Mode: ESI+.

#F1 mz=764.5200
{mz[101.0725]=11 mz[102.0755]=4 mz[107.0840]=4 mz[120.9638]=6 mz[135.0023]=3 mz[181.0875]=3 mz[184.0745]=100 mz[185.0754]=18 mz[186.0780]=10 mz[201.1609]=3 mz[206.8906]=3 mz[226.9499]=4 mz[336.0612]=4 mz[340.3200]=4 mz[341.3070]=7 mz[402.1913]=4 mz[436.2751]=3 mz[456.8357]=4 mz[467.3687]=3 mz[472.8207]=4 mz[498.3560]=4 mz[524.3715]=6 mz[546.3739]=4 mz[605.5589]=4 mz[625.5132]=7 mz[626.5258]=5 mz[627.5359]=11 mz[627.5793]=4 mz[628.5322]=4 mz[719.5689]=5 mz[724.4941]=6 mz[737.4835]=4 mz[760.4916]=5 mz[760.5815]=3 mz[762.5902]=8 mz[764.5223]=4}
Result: Best ion formula, uncertain: C43H75NO8P+. Estimated probability 0.74. tR 13.2 min.
Assigned peaks: 764.5223: C43H75NO8P+ precursor; 724.4941: C40H71NO8P+ (loss of C3H4); 627.5359: C41H71O4+; 341.3070: C21H41O3+

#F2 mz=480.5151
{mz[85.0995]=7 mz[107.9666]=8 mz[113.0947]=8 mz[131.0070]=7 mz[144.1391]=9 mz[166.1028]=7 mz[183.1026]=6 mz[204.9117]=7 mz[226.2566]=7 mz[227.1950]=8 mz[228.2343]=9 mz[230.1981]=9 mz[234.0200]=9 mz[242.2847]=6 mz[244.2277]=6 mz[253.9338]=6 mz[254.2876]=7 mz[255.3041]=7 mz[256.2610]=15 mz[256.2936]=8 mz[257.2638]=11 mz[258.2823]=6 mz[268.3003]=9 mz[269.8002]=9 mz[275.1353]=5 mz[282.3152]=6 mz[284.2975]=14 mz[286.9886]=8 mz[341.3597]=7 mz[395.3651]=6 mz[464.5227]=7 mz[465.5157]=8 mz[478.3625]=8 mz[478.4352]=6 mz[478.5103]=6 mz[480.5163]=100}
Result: Best ion formula, uncertain: C32H66NO+. tR 11.8 min.

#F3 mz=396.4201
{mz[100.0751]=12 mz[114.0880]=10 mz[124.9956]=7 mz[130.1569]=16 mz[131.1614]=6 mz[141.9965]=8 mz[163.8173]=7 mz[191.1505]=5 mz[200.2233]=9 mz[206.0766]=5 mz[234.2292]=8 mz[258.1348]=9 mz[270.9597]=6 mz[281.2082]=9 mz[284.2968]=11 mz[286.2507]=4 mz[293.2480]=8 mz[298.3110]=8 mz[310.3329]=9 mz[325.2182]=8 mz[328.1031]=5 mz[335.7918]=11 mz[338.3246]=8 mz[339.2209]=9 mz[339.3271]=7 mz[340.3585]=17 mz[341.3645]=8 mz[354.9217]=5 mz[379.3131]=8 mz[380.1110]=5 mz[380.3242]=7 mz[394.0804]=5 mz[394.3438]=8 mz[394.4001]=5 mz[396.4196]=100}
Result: Best ion formula, uncertain: C26H54NO+. tR 12.0 min.

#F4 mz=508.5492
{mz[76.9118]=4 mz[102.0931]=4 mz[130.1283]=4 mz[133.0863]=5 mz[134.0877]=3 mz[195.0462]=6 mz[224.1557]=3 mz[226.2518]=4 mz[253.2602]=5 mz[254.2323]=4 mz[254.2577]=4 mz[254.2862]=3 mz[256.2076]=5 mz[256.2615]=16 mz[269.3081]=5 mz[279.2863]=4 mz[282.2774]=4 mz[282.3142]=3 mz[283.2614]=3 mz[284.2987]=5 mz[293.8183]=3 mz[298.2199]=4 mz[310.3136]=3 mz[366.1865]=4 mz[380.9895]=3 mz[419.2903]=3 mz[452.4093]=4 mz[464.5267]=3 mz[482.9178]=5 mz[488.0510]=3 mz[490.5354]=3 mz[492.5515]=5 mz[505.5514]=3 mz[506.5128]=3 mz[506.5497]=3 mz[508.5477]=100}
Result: Best ion formula, uncertain: C34H70NO+. This scan alone may not settle the call. tR 12.6 min.

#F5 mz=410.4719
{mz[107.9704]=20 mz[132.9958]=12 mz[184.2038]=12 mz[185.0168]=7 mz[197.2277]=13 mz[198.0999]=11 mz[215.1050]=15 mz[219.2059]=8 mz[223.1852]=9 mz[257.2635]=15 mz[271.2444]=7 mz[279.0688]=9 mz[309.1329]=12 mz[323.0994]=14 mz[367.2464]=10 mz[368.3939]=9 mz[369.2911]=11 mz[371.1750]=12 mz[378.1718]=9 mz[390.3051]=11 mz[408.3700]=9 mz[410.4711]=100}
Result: Best ion formula, uncertain: C28H60N+. This scan alone may not settle the call. Some main peaks are unassigned, so the spectrum may be mixed. tR 11.6 min.

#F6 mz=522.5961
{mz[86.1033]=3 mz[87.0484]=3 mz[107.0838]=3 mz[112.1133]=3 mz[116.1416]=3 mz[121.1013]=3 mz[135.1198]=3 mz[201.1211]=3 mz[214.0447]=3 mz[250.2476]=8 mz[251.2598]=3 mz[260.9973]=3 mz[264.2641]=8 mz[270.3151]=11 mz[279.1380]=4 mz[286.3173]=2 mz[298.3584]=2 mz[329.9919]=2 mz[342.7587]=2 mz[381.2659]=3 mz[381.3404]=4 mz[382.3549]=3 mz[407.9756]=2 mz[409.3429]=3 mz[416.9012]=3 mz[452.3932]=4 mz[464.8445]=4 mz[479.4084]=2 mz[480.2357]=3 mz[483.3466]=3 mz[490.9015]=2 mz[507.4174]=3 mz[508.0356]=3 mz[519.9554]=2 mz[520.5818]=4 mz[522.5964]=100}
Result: Best ion formula, uncertain: C36H76N+. tR 11.9 min.

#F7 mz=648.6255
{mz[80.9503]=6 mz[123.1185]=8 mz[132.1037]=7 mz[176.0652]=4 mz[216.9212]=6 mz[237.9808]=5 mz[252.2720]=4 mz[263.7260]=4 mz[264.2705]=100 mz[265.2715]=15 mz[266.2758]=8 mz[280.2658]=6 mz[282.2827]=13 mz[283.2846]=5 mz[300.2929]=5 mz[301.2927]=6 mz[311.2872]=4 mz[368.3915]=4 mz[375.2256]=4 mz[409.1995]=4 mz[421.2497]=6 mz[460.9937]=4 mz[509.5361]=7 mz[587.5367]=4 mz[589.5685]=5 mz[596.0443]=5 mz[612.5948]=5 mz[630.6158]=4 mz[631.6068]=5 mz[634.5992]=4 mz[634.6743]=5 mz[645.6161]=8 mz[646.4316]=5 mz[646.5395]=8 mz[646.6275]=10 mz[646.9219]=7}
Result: Likely the lipid Cer 42:2;O2 (C42H81NO3, [M+H]+). Estimated probability 0.74. tR 12.8 min.
Assigned peaks: 631.6068: C42H79O3+ (loss of NH3); 630.6158: C42H80NO2+ (loss of H2O); 368.3915: C24H50NO+; 280.2658: C18H34NO+; 264.2705: C18H34N+

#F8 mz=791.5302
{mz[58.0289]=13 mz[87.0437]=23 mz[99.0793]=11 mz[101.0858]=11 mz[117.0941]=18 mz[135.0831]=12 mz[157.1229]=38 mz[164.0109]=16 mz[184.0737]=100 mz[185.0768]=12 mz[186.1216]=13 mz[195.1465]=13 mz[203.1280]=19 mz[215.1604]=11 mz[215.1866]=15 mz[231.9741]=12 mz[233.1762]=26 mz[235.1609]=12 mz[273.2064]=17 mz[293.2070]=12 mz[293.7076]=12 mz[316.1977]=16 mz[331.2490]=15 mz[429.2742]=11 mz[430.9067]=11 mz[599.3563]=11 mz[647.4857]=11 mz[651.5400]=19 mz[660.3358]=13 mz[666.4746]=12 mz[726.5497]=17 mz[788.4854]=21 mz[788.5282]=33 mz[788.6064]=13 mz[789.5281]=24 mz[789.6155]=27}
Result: Low-mass fragments fit 87.0437 C4H7O2+, 58.0289 C2H4NO+. No confident formula. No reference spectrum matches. tR 11.3 min.

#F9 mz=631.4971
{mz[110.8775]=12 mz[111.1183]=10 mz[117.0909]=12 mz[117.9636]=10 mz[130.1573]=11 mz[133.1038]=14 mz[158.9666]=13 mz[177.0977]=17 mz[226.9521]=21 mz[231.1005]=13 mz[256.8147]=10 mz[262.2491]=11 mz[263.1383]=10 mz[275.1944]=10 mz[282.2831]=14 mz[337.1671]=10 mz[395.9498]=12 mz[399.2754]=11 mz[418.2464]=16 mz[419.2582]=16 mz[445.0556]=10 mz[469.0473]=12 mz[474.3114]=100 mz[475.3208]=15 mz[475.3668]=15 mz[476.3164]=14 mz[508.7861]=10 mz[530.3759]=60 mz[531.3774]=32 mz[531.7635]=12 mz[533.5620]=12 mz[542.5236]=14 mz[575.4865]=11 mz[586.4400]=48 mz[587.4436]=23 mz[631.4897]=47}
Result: Best ion formula, uncertain: C37H68NaO6+. This scan alone may not settle the call. Some main peaks are unassigned, so the spectrum may be mixed. tR 11.7 min.

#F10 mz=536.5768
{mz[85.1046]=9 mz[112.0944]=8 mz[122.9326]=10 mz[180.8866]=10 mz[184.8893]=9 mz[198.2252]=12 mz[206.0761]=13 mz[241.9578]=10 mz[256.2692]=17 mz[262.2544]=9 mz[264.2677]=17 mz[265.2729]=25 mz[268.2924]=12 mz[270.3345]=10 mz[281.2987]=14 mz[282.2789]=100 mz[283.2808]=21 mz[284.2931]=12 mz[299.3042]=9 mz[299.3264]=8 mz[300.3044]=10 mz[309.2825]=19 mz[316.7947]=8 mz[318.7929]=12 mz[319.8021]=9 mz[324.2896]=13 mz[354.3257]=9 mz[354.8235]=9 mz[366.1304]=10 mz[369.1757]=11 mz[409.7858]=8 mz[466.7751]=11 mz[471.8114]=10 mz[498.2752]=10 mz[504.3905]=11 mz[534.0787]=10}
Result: Best ion formula, uncertain: C36H74NO+. Some main peaks are unassigned, so the spectrum may be mixed. tR 11.6 min.

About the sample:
Source given for the study: Homo sapiens
Acquired on: maXis
Study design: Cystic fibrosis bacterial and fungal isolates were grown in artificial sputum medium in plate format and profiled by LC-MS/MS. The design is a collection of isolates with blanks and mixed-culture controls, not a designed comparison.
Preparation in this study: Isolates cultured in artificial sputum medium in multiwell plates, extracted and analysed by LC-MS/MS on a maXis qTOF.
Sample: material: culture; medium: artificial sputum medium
Dataset: CF Strains ASM Media
Keywords: Cystic Fibrosis, isolates, pathogen
